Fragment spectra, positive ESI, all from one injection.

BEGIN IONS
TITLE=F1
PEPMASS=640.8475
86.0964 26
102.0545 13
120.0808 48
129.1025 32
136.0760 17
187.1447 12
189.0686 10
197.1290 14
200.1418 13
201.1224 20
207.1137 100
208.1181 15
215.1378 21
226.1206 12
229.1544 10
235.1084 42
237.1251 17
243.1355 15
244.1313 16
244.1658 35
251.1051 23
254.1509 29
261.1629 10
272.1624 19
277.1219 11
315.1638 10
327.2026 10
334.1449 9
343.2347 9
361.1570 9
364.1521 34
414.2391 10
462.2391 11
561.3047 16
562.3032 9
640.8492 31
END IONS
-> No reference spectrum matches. Formula: undetermined. Small ions: 136.0760 C8H10NO+, 102.0545 C4H8NO2+, 86.0964 C5H12N+. Commonly read as 136.0760 (tyrosine immonium), 86.0964 (leucine or isoleucine immonium), though other structures fit. Retention 214 s.

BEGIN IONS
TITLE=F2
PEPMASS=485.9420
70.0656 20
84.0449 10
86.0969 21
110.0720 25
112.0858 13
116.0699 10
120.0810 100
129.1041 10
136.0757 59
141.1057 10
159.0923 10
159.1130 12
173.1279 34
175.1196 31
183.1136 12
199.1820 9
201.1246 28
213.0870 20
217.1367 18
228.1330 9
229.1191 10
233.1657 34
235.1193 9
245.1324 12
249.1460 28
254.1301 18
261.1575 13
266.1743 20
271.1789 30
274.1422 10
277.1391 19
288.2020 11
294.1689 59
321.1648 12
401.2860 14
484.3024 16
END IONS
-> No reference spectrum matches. Formula: undetermined. Small ions: 159.1130 C7H15N2O2+, 136.0757 C8H10NO+, 86.0969 C5H12N+, 84.0449 C4H6NO+, 70.0656 C4H8N+. Commonly read as 136.0757 (tyrosine immonium), 86.0969 (leucine or isoleucine immonium), 70.0656 (proline immonium), though other structures fit. Retention 231 s.

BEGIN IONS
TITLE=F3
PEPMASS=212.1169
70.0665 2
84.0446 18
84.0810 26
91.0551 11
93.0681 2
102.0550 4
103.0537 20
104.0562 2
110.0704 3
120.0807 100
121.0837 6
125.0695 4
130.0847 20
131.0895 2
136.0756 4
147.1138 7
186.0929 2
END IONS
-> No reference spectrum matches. Formula: undetermined. Small ions: 103.0537 C8H7+, 84.0810 C5H10N+. Commonly read as 84.0810 (lysine or pipecolate immonium), though other structures fit. Retention 25 s.

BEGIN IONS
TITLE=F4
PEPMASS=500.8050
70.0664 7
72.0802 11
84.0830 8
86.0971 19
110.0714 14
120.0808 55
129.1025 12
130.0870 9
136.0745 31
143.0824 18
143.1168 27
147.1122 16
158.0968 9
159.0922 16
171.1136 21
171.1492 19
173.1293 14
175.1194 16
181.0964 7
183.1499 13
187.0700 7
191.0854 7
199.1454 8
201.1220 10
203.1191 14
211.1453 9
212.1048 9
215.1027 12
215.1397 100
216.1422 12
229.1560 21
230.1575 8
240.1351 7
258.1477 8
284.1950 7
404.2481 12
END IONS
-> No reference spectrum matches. Formula: undetermined. Small ions: 171.1492 C9H19N2O+, 159.0922 C10H11N2+, 158.0968 C11H12N+, 110.0714 C5H8N3+, 72.0802 C4H10N+. Commonly read as 159.0922 (tryptophan immonium), though other structures fit. Retention 205 s.

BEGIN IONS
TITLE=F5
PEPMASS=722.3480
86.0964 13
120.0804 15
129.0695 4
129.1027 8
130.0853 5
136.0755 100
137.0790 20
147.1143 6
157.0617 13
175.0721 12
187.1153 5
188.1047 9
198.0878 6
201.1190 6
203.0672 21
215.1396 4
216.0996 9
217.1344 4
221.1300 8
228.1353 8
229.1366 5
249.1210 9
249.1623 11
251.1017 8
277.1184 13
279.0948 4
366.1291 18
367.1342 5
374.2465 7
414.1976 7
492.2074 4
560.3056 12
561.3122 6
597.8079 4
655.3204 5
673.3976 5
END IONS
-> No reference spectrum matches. Candidate ion formulas, none certain: C33H53N3NaO13+ (100% of fragment height). Small ions: 136.0755 C8H10NO+, 86.0964 C5H12N+. Commonly read as 136.0755 (tyrosine immonium), though other structures fit. Retention 256 s.

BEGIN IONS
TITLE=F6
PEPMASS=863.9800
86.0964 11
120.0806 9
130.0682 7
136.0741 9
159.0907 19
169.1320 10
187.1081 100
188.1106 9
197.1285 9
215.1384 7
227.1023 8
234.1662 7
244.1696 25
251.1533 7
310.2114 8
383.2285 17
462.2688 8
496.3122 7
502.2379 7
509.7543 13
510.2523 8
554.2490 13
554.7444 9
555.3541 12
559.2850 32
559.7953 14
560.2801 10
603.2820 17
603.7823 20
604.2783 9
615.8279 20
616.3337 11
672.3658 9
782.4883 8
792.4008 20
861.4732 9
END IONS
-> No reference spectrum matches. Formula: undetermined. Small ions: 86.0964 C5H12N+. Retention 242 s.

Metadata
Source: Mus musculus
Instrument: impact
Method: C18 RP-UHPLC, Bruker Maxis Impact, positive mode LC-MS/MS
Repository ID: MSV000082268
